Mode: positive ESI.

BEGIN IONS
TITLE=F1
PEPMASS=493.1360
219.0595 100 C7H11N2O6+
178.0309 95 C9H8NOS+
199.0719 66 C8H11N2O4+
130.0487 42 C5H8NO3+
241.0835 23 C7H17N2O5S+
172.0598 21 C7H10NO4+
153.0678 20
220.0518 16
154.0495 15 C7H8NO3+
120.0814 12 C8H10N+
230.0241 11
179.0399 11
305.0582 9 C14H13N2O4S+ (loss of C7H12N2O4)
256.0907 9
126.0544 9 C6H8NO2+
112.0381 8 C5H6NO2+
298.1047 8
176.0121 7
221.0547 7
181.0599 7 C8H9N2O3+
200.0664 6 C7H10N3O4+
131.0888 6 C7H15S+
END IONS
Likely formula C21H24N4O8S ([M+H]+, ion C21H25N4O8S+). Estimated probability 0.84. RT = 3.4 min.
Possible structures for C21H24N4O8S [M+H]+ (probability): 20% CC(=O)NC(CCC(=O)NC(CSc1cc(O)cc2cccnc12)C(=O)NCC(=O)O)C(=O)O (in silico) | 80% none of these

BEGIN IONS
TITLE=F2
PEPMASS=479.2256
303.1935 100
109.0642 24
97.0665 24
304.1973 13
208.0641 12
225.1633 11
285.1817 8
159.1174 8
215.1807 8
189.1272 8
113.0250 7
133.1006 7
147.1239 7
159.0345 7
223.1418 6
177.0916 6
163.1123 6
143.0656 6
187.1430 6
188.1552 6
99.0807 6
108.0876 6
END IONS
By mass alone: 163.1123 C11H15O+, 159.1174 C12H15+, 147.1239 C5H15N4O+, 133.1006 C10H13+, 99.0807 C6H11O+. RT = 4.1 min

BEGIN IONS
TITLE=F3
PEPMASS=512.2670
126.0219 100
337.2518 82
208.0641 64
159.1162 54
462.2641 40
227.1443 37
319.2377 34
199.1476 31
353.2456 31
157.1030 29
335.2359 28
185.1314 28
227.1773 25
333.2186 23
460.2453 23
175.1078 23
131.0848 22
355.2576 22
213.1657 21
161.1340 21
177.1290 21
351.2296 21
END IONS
By mass alone: 159.1162 C12H15+, 131.0848 C10H11+. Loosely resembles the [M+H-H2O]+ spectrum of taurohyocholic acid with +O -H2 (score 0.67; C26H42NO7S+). RT = 4.2 min

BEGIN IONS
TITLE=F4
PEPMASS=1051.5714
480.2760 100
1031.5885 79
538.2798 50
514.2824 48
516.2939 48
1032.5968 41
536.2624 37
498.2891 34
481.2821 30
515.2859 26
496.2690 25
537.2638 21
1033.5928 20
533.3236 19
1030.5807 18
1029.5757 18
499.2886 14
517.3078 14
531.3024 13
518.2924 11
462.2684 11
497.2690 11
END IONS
Ion formula probably C54H89N2O14P2+. This spectrum alone may not be enough to confirm it. RT = 4.3 min

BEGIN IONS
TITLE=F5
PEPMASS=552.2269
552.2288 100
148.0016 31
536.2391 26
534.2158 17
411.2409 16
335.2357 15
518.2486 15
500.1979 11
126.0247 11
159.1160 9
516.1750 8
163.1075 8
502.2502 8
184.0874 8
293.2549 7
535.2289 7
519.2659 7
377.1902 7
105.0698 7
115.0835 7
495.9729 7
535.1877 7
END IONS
By mass alone: 159.1160 C12H15+, 105.0698 C8H9+. RT = 4.5 min

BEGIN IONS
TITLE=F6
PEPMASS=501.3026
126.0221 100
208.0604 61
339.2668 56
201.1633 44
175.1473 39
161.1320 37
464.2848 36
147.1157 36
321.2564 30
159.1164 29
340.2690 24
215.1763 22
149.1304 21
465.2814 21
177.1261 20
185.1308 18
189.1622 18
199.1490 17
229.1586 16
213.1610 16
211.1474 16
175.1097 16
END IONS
By mass alone: 161.1320 C12H17+, 159.1164 C12H15+, 147.1157 C11H15+. RT = 4.5 min

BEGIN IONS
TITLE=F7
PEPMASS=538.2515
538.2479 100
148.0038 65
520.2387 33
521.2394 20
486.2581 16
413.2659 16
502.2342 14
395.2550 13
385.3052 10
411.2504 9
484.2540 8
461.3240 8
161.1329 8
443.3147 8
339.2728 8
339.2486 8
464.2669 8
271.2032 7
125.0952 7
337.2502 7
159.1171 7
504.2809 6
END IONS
Losses from the precursor: 2 H2O to 502.2342. By mass alone: 161.1329 C12H17+, 159.1171 C12H15+. RT = 5.2 min

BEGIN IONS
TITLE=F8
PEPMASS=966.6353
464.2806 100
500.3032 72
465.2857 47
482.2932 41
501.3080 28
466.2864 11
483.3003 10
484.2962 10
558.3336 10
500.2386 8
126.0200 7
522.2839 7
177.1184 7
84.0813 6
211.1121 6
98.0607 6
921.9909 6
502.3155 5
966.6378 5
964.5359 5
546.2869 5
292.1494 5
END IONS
By mass alone: 98.0607 C5H8NO+, 84.0813 C5H10N+. RT = 5.5 min

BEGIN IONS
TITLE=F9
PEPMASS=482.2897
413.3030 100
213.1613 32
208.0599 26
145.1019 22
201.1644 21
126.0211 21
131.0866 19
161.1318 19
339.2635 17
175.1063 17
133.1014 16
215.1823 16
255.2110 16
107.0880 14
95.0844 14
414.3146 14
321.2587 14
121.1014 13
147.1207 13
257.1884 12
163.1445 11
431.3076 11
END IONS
By mass alone: 161.1318 C12H17+, 133.1014 C10H13+, 121.1014 C9H13+, 95.0844 C7H11+. RT = 5.5 min

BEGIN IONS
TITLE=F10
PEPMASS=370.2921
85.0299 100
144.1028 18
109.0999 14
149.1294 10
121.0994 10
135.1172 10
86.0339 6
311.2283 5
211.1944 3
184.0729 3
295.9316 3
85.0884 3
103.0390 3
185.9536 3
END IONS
Ion formula probably C21H40NO4+. This spectrum alone may not be enough to confirm it. Much of the strong signal is not assigned to this ion. RT = 6.1 min

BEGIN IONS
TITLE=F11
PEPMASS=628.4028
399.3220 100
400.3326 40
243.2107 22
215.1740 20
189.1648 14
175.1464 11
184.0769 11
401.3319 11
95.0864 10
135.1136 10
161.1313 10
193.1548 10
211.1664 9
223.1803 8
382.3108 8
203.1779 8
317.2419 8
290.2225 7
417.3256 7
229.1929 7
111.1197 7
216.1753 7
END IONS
Ion formula probably C33H58NO10+. Another ion of the same compound would help confirm this. RT = 6.2 min

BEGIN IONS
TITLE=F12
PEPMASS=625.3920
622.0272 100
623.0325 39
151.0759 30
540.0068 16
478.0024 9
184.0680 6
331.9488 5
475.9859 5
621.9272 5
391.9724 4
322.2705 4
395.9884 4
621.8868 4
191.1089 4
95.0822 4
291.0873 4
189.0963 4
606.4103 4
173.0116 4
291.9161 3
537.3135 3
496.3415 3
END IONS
Ion formula probably C34H57O10+. Much of the strong signal is not assigned to this ion. RT = 6.5 min

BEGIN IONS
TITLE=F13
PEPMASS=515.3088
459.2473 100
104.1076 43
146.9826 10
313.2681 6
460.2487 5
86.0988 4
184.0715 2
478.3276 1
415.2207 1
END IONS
Losses from the precursor: C4H8 to 459.2473. By mass alone: 104.1076 C5H14NO+. Often a marker: 104.1076 (choline); isomers are possible. RT = 6.6 min

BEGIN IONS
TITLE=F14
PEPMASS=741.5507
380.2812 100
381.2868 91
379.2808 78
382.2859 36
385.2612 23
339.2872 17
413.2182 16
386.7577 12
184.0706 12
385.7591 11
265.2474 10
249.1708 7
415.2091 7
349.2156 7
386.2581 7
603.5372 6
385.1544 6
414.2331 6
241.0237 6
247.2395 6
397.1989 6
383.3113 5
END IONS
Ranked ion formulas (unconfirmed): C41H78N2O7P+ (score 0.13, explains 81%). RT = 8.3 min

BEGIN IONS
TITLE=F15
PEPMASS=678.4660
184.0727 100 C5H15NO4P+
325.2090 86
326.2078 18 C14H33NO5P+
379.2891 12
325.1675 11 C20H23NO3+•
678.4686 9 C35H69NO9P+ (precursor)
185.0675 7
179.0676 7
323.1398 6 C17H24O4P+
175.0349 6
376.0930 5
184.0426 5
202.1519 5
321.1405 5
89.0615 5
563.3422 5
177.1021 5
365.2999 5
427.2101 5 C18H36O9P+
205.1584 5 C14H21O+
193.1151 5
107.0867 4
END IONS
Ion formula probably C35H69NO9P+. Class: Glycerophospholipids. Estimated probability 0.56. RT = 8.4 min

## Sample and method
Source: Mus musculus
Acquired on: maXis 4G
Preparation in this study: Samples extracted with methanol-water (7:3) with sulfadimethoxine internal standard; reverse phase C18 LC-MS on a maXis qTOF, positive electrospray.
Material: gallbladder
Treatment: vehicle
Extract: methanol-water (7:3)
Dataset: Bile acids gavage experiment
